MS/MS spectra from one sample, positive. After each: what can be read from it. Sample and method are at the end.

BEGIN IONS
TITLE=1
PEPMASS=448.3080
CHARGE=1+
79.055 235 C6H7+
81.071 242 C6H9+
91.055 252 C7H7+
93.071 320 C7H9+
95.086 289 C7H11+
99.081 197 C6H11O+
101.060 373 C5H9O2+
105.071 238 C8H9+
107.086 216 C8H11+
121.102 646 C9H13+
122.105 214
123.081 999 C8H11O+
124.085 451
131.086 380 C10H11+
139.112 451 C9H15O+
143.086 184 C11H11+
145.102 243 C11H13+
152.057 352
157.102 228 C12H13+
181.122 198
367.227 201
430.280 218
END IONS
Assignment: Ion formula probably C26H42NO5+. Estimated probability 0.86. tR 6.1 min.

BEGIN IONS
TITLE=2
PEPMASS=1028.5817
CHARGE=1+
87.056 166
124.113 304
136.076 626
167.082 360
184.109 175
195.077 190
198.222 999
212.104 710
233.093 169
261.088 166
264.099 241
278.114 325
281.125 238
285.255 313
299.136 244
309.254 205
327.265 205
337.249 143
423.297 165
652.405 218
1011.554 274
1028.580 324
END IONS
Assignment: Mass differences fit NH3 to 1011.554. Low-mass fragments fit 167.082 C8H11N2O2+, 136.076 C8H10NO+, 124.113 C8H14N+, 87.056 C3H7N2O+. Often a marker: 136.076 (tyrosine immonium); isomers are possible. No confident formula. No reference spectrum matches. tR 6.1 min.

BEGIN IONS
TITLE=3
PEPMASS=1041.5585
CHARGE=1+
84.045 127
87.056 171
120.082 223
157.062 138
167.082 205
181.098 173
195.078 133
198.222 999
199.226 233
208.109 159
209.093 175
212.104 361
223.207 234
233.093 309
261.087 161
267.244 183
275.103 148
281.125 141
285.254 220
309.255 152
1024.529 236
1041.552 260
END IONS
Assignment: Low-mass fragments fit 167.082 C8H11N2O2+, 157.062 C6H9N2O3+, 120.082 C8H10N+, 87.056 C3H7N2O+, 84.045 C4H6NO+. Often a marker: 120.082 (phenylalanine immonium); isomers are possible. No confident formula. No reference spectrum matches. tR 6.1 min.

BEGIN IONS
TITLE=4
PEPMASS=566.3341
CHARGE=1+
79.055 525 C6H7+
81.071 315 C6H9+
91.055 554 C7H7+
93.071 432 C7H9+
105.071 818 C8H9+
107.086 345 C8H11+
109.102 324 C8H13+
117.071 999 C9H9+
129.071 791 C10H9+
131.086 493 C10H11+
133.102 882 C10H13+
143.086 422 C11H11+
145.102 329 C11H13+
151.112 321 C10H15O+
155.086 734 C12H11+
171.118 483 C13H15+
173.097 440 C12H13O+
183.081 794 C13H11O+
199.113 413 C14H15O+
201.092 481 C13H13O2+
349.217 535
367.228 696
END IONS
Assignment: Ion formula probably C30H48NO9+. Estimated probability 0.60. tR 6.2 min.

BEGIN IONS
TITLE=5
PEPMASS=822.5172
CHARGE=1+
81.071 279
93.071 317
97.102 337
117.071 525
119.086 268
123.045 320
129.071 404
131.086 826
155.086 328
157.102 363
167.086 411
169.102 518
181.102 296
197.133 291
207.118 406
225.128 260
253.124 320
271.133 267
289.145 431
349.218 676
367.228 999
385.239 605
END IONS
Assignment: Low-mass fragments fit 169.102 C13H13+, 157.102 C12H13+, 155.086 C12H11+, 131.086 C10H11+, 129.071 C10H9+, 123.045 C7H7O2+, 119.086 C9H11+, 117.071 C9H9+, 97.102 C7H13+, 93.071 C7H9+, 81.071 C6H9+. No confident formula. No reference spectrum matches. tR 6.2 min.

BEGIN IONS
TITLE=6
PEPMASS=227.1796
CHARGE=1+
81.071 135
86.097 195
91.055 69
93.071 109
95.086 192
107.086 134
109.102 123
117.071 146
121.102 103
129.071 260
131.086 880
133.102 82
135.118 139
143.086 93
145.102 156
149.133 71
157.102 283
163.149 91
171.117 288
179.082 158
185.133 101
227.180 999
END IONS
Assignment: Mass differences fit C3H6 to 185.133, C4H8 to 171.117. Low-mass fragments fit 171.117 C13H15+, 163.149 C12H19+, 157.102 C12H13+, 149.133 C11H17+, 145.102 C11H13+, 143.086 C11H11+, 135.118 C10H15+, 133.102 C10H13+, 131.086 C10H11+, 129.071 C10H9+, 121.102 C9H13+, 117.071 C9H9+, 109.102 C8H13+, 107.086 C8H11+, 95.086 C7H11+, 93.071 C7H9+, 91.055 C7H7+, 81.071 C6H9+. No confident formula. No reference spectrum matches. tR 6.2 min.

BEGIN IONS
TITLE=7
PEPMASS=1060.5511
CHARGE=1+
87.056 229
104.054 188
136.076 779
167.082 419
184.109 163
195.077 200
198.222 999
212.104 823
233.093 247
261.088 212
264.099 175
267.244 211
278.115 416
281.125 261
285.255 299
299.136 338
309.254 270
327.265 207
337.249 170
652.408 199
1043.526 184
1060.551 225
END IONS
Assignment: Mass differences fit NH3 to 1043.526. Low-mass fragments fit 167.082 C8H11N2O2+, 136.076 C8H10NO+, 87.056 C3H7N2O+. Often a marker: 136.076 (tyrosine immonium); isomers are possible. No confident formula. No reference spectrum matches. tR 6.2 min.

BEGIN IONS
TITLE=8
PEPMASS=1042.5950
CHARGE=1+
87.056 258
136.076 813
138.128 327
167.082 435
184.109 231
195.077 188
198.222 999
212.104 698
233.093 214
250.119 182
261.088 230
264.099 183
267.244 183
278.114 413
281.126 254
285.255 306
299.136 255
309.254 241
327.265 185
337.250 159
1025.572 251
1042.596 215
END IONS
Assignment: Mass differences fit NH3 to 1025.572. Low-mass fragments fit 167.082 C8H11N2O2+, 138.128 C9H16N+, 136.076 C8H10NO+, 87.056 C3H7N2O+. Often a marker: 136.076 (tyrosine immonium); isomers are possible. No confident formula. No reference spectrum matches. tR 6.2 min.

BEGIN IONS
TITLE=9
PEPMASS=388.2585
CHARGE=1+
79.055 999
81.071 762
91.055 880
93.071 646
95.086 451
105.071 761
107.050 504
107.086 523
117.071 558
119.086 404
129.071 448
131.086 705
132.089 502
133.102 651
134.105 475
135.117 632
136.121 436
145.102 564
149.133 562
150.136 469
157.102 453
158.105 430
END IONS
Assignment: C24H35O4+; most likely C24H34O4 as [M+H]+. No structure assigned. The selected precursor is its M+1 isotope peak. Estimated probability 0.77. tR 6.2 min.

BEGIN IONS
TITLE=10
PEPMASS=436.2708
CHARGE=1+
79.055 473 C6H7+
81.071 541 C6H9+
91.055 877 C7H7+
93.071 493 C7H9+
95.086 360 C7H11+
105.071 931 C8H9+
107.050 538 C7H7O+
107.086 455 C8H11+
109.102 519 C8H13+
117.071 660 C9H9+
119.086 451 C9H11+
129.071 378 C10H9+
131.086 435 C10H11+
133.065 445 C9H9O+
133.102 820 C10H13+
143.086 349 C11H11+
145.065 339 C10H9O+
145.102 430 C11H13+
159.117 360 C12H15+
217.087 899 C13H13O3+
365.213 411 C24H29O3+
383.223 999 C24H31O4+
END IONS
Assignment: [M+NH4]+ of C24H34O6; a weak lead is Bamemacrolactin E, CC1CCCC=CC=CC(O)CC(O)C(O)C=CC=CC(O)CC=CC=CC(=O)O1 or something close to it. Estimated probability 0.50. tR 6.3 min.

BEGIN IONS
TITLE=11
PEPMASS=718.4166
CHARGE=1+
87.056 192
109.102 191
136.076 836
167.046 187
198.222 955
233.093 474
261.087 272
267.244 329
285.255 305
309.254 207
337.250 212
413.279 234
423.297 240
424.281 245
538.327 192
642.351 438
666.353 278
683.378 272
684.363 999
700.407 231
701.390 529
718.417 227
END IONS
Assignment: Mass differences fit NH3 to 701.390, H2O to 700.407, H2O + NH3 to 683.378. Low-mass fragments fit 136.076 C8H10NO+, 109.102 C8H13+, 87.056 C3H7N2O+. Often a marker: 136.076 (tyrosine immonium); isomers are possible. Candidate ion formulas, none certain: C35H56N7O9+ (score 0.19, explains 87%). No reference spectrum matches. tR 6.3 min.

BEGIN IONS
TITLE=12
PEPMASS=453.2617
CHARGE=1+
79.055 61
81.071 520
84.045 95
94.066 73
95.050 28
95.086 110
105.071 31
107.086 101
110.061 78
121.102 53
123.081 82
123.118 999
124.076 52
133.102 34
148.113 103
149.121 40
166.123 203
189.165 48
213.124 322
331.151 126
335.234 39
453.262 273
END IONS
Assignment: Candidate ion formulas, none certain: C23H37N2O7+ (score 0.58, explains 100%). Under C23H37N2O7+: fragment formulas: 331.151 C14H23N2O7+, 213.124 C10H17N2O3+, 189.165 C14H21+, 166.123 C10H16NO+, 148.113 C10H14N+, 124.076 C7H10NO+, 123.118 C9H15+, 123.081 C8H11O+, 121.102 C9H13+, 110.061 C6H8NO+, 107.086 C8H11+, 95.086 C7H11+, 94.066 C6H8N+, 84.045 C4H6NO+, 81.071 C6H9+, 79.055 C6H7+. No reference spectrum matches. tR 6.3 min.

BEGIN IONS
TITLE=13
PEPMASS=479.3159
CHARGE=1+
81.071 506 C6H9+
91.055 486 C7H7+
93.071 772 C7H9+
95.086 787 C7H11+
105.071 802 C8H9+
107.086 999 C8H11+
119.086 739 C9H11+
121.102 604 C9H13+
125.060 364 C7H9O2+
131.086 492 C10H11+
133.102 704 C10H13+
143.086 407 C11H11+
145.102 969 C11H13+
147.117 584 C11H15+
157.102 540 C12H13+
159.117 660 C12H15+
171.118 514 C13H15+
183.117 457 C14H15+
185.133 496 C14H17+
197.133 399 C15H17+
227.180 508 C17H23+
461.305 342
END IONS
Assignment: Ion formula probably C31H43O4+. Estimated probability 0.79. tR 6.3 min.

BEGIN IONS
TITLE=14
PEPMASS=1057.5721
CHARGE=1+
84.045 166 C4H6NO+
87.056 427 C3H7N2O+
101.072 158 C4H9N2O+
136.076 839 C8H10NO+
167.082 402 C8H11N2O2+
181.098 174 C9H13N2O2+
198.222 999 C13H28N+
208.109 263 C10H14N3O2+
209.093 210 C10H13N2O3+
212.104 569 C9H14N3O3+
233.093 262 C12H13N2O3+
250.120 223 C12H16N3O3+
261.089 215
278.115 307 C13H16N3O4+
281.126 170
285.255 437 C16H33N2O2+
299.135 238 C11H23O9+
309.254 247 C18H33N2O2+
327.266 203 C18H35N2O3+
337.249 173
1040.552 264
1057.563 168 C49H77N12O14+ (precursor)
END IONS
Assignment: [M+H]+ of C49H76N12O14; a weak lead is C-15 iturin A, CCC(C)CCCCCCCCC1CC(=O)NC(CC(N)=O)C(=O)NC(Cc2ccc(O)cc2)C(=O)NC(CC(N)=O)C(=O)NC(CCC(N)=O)C(=O)N2CCCC2C(=O)NC(CC(N)=O)C(=O)NC(CO)C(=O)N1 or something close to it. Estimated probability 0.52. tR 6.3 min.
Ranked candidates for C49H76N12O14 [M+H]+: Iturin A-4, CC(C)CCCCCCCCCC1CC(O)=NC(CC(N)=O)C(O)=NC(Cc2ccc(O)cc2)C(O)=NC(CC(N)=O)C(O)=NC(CCC(N)=O)C(=O)N2CCCC2C(O)=NC(CC(N)=O)C(O)=NC(CO)C(O)=N1: 16% | C-15 iturin A, CCC(C)CCCCCCCCC1CC(=O)NC(CC(N)=O)C(=O)NC(Cc2ccc(O)cc2)C(=O)NC(CC(N)=O)C(=O)NC(CCC(N)=O)C(=O)N2CCCC2C(=O)NC(CC(N)=O)C(=O)NC(CO)C(=O)N1: 6% | not listed: 78%

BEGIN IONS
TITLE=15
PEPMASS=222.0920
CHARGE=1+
81.071 34
82.074 22
95.086 23
96.090 26
107.086 16
109.102 14
110.105 14
120.090 15
121.065 13
121.102 17
122.105 18
123.081 12
124.085 20
134.105 16
148.121 24
162.100 36
162.137 13
163.124 17
194.097 111 C14H12N+
204.082 227 C15H10N+
204.183 55
222.092 999 C15H12NO+ (precursor)
END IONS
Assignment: C15H12NO+; most likely C15H11NO as [M+H]+. No structure assigned. Estimated probability 0.80. tR 6.3 min.

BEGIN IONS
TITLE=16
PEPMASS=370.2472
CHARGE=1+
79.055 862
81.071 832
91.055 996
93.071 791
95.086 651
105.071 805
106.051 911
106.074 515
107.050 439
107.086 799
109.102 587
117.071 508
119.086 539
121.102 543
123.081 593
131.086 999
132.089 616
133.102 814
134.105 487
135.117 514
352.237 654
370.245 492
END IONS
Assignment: Mass differences fit H2O to 352.237. Low-mass fragments fit 135.117 C10H15+, 133.102 C10H13+, 131.086 C10H11+, 123.081 C8H11O+, 121.102 C9H13+, 119.086 C9H11+, 117.071 C9H9+, 109.102 C8H13+, 107.086 C8H11+, 107.050 C7H7O+, 106.051 C3H8NO3+, 105.071 C8H9+, 95.086 C7H11+, 93.071 C7H9+, 91.055 C7H7+, 81.071 C6H9+, 79.055 C6H7+. Often a marker: 91.055 (benzyl or tropylium); isomers are possible. No confident formula. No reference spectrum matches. tR 6.3 min.

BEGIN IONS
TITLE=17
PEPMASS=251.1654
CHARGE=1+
81.071 197 C6H9+
95.086 276 C7H11+
107.086 155 C8H11+
109.102 294 C8H13+
110.072 216
113.061 172 C6H9O2+
119.086 235 C9H11+
121.102 308 C9H13+
123.081 999 C8H11O+
123.117 160 C9H15+
133.102 173 C10H13+
135.117 147 C10H15+
137.097 108 C9H13O+
145.102 194 C11H13+
147.117 244 C11H15+
159.117 342 C12H15+
173.133 120 C13H17+
175.112 113 C12H15O+
178.135 105
187.149 274 C14H19+
191.144 216 C13H19O+
223.088 326
END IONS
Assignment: C15H23O3+; most likely C15H22O3 as [M+H]+. No structure assigned. Estimated probability 0.79. tR 6.3 min.

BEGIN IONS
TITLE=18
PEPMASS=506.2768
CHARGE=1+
79.055 550 C6H7+
81.071 497 C6H9+
91.055 475 C7H7+
93.071 765 C7H9+
105.071 506 C8H9+
117.071 440 C9H9+
121.102 595 C9H13+
129.070 589 C10H9+
131.086 548 C10H11+
143.086 465 C11H11+
155.086 643 C12H11+
157.102 461 C12H13+
167.086 522 C13H11+
169.102 612 C13H13+
181.102 622 C14H13+
183.118 408 C14H15+
195.118 454 C15H15+
197.133 450 C15H17+
237.165 485 C18H21+
238.172 424 C18H22+•
349.217 999 C24H29O2+
367.228 594 C24H31O3+
END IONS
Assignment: Tentatively 7-o-malonyl macrolactin A, CC1CCCC=CC=CC(O)CC(O)CC=CC=CC(OC(=O)CC(=O)O)CC=CC=CC(=O)O1 (C27H36O8, [M+NH4]+). Estimated probability 0.59. tR 6.3 min.
Ranked candidates for C27H36O8 [M+NH4]+: 7-o-malonyl macrolactin A, CC1CCCC=CC=CC(O)CC(O)CC=CC=CC(OC(=O)CC(=O)O)CC=CC=CC(=O)O1: 59% | not listed: 41%

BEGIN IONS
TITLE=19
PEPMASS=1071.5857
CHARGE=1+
84.045 230 C4H6NO+
87.056 339 C3H7N2O+
101.072 368 C4H9N2O+
132.077 176 C4H10N3O2+
136.076 999 C8H10NO+
153.066 194 C7H9N2O2+
167.082 177 C8H11N2O2+
195.077 192 C9H11N2O3+
198.088 447 C8H12N3O3+
212.103 270 C9H14N3O3+
212.238 357 C14H30N+
226.254 796 C15H32N+
233.093 263 C12H13N2O3+
250.083 180 C11H12N3O4+
250.120 208 C12H16N3O3+
261.088 224 C13H13N2O4+
267.109 190
278.115 280 C13H16N3O4+
299.270 180 C17H35N2O2+
313.286 226 C18H37N2O2+
666.417 180
1071.593 178 C50H79N12O14+ (precursor)
END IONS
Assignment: C50H79N12O14+; most likely C50H78N12O14 as [M+H]+. No structure assigned. Estimated probability 0.94. tR 6.4 min.
Ranked candidates for C50H78N12O14 [M+H]+: Iturin A6, CC(C)CCCCCCCCCCC1CC(O)=NC(CC(N)=O)C(O)=NC(Cc2ccc(O)cc2)C(O)=NC(CC(N)=O)C(O)=NC(CCC(N)=O)C(=O)N2CCCC2C(O)=NC(CC(N)=O)C(O)=NC(CO)C(O)=N1: 15% | not listed: 85%

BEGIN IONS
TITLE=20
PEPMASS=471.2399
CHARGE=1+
79.055 450 C6H7+
81.071 450 C6H9+
91.055 457 C7H7+
93.071 452 C7H9+
105.071 435 C8H9+
117.071 464 C9H9+
129.070 656 C10H9+
131.086 542 C10H11+
155.086 972 C12H11+
167.086 994 C13H11+
169.102 719 C13H13+
181.102 829 C14H13+
183.117 439 C14H15+
193.102 888 C15H13+
195.118 592 C15H15+
207.118 508 C16H15+
209.133 451 C16H17+
221.097 766 C16H13O+
237.164 573 C18H21+
238.172 453 C18H22+•
239.107 863 C16H15O2+
349.217 999 C24H29O2+
END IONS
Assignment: Ion formula probably C27H35O7+. Another ion of the same compound would help confirm this. Estimated probability 0.68. tR 6.4 min.

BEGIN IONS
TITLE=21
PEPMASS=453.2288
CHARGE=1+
79.055 273 C6H7+
81.071 238 C6H9+
117.071 260 C9H9+
129.070 787 C10H9+
131.086 262 C10H11+
141.070 257 C11H9+
143.086 326 C11H11+
155.086 999 C12H11+
157.102 229 C12H13+
167.086 848 C13H11+
169.102 505 C13H13+
181.102 558 C14H13+
183.118 253 C14H15+
185.133 219 C14H17+
193.102 653 C15H13+
195.118 387 C15H15+
207.118 310 C16H15+
209.133 292 C16H17+
221.097 500 C16H13O+
237.165 519 C18H21+
238.172 597 C18H22+•
349.217 656 C24H29O2+
END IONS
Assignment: C27H33O6+; most likely C27H36O8 as [M+H-2H2O]+. No structure assigned. Estimated probability 0.75. tR 6.4 min.
Ranked candidates for C27H36O8 [M+H-2H2O]+: 7-o-malonyl macrolactin A, CC1CCCC=CC=CC(O)CC(O)CC=CC=CC(OC(=O)CC(=O)O)CC=CC=CC(=O)O1: 35% | not listed: 65%

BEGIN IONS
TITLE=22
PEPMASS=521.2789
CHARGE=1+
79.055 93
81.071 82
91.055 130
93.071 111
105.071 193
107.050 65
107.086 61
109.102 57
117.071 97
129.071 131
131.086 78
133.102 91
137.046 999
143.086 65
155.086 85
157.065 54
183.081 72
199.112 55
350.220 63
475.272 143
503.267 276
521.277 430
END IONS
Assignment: Low-mass fragments fit 155.086 C12H11+, 143.086 C11H11+, 137.046 C5H5N4O+, 133.102 C10H13+, 131.086 C10H11+, 129.071 C10H9+, 117.071 C9H9+, 109.102 C8H13+, 107.086 C8H11+, 107.050 C7H7O+, 105.071 C8H9+, 93.071 C7H9+, 91.055 C7H7+, 81.071 C6H9+, 79.055 C6H7+. Candidate ion formulas, none certain: C29H37N4O5+ (score 0.19, explains 100%). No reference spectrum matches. tR 6.4 min.

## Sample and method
The study covers: Epicoccum, Bacillus
Mass spectrometer: Q Exactive
Preparation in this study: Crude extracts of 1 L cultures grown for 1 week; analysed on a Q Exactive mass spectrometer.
Time: 1 week
Material: crude extract of culture
Dataset: Florida Citrus Strains crude extracts - 02212020
Accession: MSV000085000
